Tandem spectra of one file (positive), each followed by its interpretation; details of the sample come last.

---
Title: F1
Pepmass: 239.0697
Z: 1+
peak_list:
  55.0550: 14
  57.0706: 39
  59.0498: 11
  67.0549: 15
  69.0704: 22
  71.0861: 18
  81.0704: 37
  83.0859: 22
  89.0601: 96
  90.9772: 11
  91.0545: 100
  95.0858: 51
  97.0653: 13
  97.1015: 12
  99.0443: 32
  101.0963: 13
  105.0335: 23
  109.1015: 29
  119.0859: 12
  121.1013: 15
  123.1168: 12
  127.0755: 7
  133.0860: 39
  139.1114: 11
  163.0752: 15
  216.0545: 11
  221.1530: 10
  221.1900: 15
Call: Best ion formula, uncertain: C15H11O3+. The call may need more than this one scan. Retention 6.9 min.

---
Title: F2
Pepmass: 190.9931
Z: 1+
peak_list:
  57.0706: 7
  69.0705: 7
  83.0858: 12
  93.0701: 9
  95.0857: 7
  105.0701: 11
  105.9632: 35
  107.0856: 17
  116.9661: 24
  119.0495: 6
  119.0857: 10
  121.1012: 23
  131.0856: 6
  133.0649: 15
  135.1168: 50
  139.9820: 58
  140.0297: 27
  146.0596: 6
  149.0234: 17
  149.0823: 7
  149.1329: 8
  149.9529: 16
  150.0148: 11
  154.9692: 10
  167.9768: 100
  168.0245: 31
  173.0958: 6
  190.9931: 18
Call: No annotation. Retention 6.8 min.

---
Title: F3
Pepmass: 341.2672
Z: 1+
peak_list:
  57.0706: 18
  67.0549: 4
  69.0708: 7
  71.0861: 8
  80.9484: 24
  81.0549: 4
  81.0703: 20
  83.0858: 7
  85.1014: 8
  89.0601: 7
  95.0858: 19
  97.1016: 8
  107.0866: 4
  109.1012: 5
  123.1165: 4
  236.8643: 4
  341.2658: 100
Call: Small ions: 123.1165 C9H15+, 109.1012 C8H13+, 97.1016 C7H13+, 95.0858 C7H11+, 89.0601 C4H9O2+, 85.1014 C6H13+, 83.0858 C6H11+, 81.0703 C6H9+, 71.0861 C5H11+. Often a marker: 89.0601 (polyethylene glycol unit); isomers are possible. Retention 7.6 min.

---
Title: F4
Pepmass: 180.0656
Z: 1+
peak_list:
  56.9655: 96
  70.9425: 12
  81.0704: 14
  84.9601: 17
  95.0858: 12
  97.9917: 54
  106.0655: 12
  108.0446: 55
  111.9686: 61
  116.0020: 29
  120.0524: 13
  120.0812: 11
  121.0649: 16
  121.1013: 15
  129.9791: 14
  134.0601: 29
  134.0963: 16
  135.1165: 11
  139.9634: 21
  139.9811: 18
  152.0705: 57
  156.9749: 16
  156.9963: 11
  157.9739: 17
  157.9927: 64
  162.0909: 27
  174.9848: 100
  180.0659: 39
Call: Best ion formula, uncertain: C9H10NO3+. The call may need more than this one scan. Much of the strong signal is not assigned to this ion. Retention 3.8 min.

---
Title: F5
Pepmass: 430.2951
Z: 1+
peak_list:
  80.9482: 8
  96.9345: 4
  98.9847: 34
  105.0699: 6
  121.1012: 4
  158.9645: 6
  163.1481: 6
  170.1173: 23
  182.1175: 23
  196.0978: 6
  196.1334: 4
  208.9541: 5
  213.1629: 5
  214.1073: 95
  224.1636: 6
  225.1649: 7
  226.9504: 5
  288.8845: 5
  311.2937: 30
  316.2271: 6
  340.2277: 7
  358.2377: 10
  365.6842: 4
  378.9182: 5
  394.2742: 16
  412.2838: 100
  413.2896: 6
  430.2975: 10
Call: Ion formula C26H40NO4+; adduct and structure open. Retention 6.0 min.

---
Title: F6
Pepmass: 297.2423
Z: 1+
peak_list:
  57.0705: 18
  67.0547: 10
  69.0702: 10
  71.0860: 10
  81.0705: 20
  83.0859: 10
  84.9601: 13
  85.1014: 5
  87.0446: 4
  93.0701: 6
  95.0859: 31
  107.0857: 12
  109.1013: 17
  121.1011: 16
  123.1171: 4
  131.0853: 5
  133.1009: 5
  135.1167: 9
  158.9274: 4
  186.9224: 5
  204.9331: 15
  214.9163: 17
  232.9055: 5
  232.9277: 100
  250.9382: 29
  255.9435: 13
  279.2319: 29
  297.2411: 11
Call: Ion formula C18H33O3+; adduct and structure open. Retention 4.0 min.

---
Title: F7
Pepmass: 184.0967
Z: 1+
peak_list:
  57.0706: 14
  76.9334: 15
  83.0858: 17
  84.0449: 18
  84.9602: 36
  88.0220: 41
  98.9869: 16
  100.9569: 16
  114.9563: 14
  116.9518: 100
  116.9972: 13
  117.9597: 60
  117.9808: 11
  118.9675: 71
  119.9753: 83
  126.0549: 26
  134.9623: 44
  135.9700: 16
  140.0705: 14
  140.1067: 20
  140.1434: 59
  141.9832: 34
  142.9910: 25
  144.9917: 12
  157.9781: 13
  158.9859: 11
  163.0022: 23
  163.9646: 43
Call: Best ion formula, uncertain: C9H14NO3+. The call may need more than this one scan. Much of the strong signal is not assigned to this ion. Retention 7.4 min.

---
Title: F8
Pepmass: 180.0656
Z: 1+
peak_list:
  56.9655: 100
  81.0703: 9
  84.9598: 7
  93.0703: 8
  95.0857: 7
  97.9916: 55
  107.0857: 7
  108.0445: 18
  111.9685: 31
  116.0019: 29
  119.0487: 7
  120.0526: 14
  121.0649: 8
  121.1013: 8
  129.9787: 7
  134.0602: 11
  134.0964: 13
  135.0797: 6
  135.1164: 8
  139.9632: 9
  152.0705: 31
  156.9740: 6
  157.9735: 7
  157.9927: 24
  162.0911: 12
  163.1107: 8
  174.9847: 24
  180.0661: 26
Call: Best ion formula, uncertain: C9H10NO3+. The call may need more than this one scan. Much of the strong signal is not assigned to this ion. Retention 4.9 min.

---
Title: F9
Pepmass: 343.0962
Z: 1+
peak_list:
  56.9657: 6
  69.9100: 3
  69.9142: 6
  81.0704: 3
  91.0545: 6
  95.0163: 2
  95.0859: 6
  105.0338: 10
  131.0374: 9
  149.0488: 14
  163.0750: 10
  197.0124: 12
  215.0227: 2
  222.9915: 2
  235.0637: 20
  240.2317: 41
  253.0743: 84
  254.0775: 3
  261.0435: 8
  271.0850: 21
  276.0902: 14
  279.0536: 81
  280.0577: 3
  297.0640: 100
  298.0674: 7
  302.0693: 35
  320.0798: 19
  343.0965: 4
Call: Small ions: 95.0859 C7H11+, 91.0545 C7H7+. Retention 6.9 min.

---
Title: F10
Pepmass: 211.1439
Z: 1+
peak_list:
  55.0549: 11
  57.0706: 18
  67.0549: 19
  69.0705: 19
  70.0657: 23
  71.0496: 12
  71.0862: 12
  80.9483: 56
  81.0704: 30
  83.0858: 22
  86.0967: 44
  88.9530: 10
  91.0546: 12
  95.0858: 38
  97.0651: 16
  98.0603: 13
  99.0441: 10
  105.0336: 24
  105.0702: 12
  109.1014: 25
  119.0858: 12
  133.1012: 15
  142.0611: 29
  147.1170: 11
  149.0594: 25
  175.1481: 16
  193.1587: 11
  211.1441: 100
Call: Best ion formula, uncertain: C11H19N2O2+. Retention 7.3 min.
Fragment ions: 55.0549 = C4H7+ (C7H12N2O2 lost); 57.0706 = C4H9+ (C7H10N2O2 lost); 67.0549 = C5H7+ (C6H12N2O2 lost); 69.0705 = C5H9+ (C6H10N2O2 lost); 70.0657 = C4H8N+ (C7H11NO2 lost); 71.0496 = C4H7O+ (C7H12N2O lost); 71.0862 = C5H11+ (C6H8N2O2 lost); 81.0704 = C6H9+ (C5H10N2O2 lost); 83.0858 = C6H11+ (C5H8N2O2 lost); 86.0967 = C5H12N+ (C6H7NO2 lost); 91.0546 = C7H7+ (C4H12N2O2 lost); 95.0858 = C7H11+ (C4H8N2O2 lost); 97.0651 = C6H9O+ (C5H10N2O lost); 98.0603 = C5H8NO+ (C6H11NO lost); 99.0441 = C5H7O2+ (C6H12N2 lost); 105.0336 = C7H5O+ (C4H14N2O lost); 105.0702 = C8H9+ (C3H10N2O2 lost); 109.1014 = C8H13+ (C3H6N2O2 lost); 119.0858 = C9H11+ (C2H8N2O2 lost); 133.1012 = C10H13+ (CH6N2O2 lost); 211.1441 = C11H19N2O2+ (precursor)

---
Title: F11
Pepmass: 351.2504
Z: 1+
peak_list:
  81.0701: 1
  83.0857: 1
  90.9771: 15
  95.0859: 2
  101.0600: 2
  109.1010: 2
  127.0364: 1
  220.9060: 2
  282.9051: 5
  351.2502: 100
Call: Best ion formula, uncertain: C19H36NaO4+. This ion alone may not settle the call. Retention 6.7 min.

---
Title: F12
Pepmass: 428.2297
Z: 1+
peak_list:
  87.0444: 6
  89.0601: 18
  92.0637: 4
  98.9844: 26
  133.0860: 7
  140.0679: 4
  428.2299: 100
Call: Small ions: 133.0860 C6H13O3+, 89.0601 C4H9O2+, 87.0444 C4H7O2+. Often a marker: 133.0860 (polyethylene glycol unit), 89.0601 (polyethylene glycol unit); isomers are possible. Retention 3.6 min.

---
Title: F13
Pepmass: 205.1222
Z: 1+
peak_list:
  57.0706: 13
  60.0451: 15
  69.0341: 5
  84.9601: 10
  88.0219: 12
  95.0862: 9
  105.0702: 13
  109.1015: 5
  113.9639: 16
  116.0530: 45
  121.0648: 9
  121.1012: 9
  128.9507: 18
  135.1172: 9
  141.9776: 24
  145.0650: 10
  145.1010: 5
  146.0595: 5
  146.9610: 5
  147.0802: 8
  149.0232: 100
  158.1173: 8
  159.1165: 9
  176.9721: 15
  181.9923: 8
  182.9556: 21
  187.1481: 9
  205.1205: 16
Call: Best ion formula, uncertain: C13H17O2+. Much of the strong signal is not assigned to this ion. Retention 4.0 min.

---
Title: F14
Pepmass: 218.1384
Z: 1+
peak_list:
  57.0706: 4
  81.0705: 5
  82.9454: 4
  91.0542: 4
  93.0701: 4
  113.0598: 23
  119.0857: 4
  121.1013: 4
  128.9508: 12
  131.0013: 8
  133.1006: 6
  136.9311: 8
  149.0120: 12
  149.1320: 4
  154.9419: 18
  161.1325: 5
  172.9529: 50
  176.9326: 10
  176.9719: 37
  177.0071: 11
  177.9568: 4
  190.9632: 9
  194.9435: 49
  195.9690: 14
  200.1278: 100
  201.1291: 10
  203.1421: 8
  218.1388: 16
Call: Ion formula C10H20NO4+; adduct and structure open. Retention 5.3 min.

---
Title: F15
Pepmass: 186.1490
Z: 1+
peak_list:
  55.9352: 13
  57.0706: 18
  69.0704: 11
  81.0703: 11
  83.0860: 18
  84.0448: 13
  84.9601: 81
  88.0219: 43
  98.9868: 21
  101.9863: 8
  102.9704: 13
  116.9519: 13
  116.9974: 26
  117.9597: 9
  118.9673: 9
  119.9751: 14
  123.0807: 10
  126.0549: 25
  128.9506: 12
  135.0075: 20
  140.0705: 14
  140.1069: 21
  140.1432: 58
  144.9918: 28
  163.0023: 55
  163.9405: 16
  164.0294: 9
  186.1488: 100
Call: Ion C10H20NO2+, likely [M+H]+ of C10H19NO2; structure open. Retention 5.4 min.

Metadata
Mass spectrometer: Q Exactive
Preparation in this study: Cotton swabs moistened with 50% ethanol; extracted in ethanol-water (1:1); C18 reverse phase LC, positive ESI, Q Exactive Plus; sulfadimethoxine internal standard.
Run type: standard
Method: C18 positive ESI Q Exactive Plus
Title: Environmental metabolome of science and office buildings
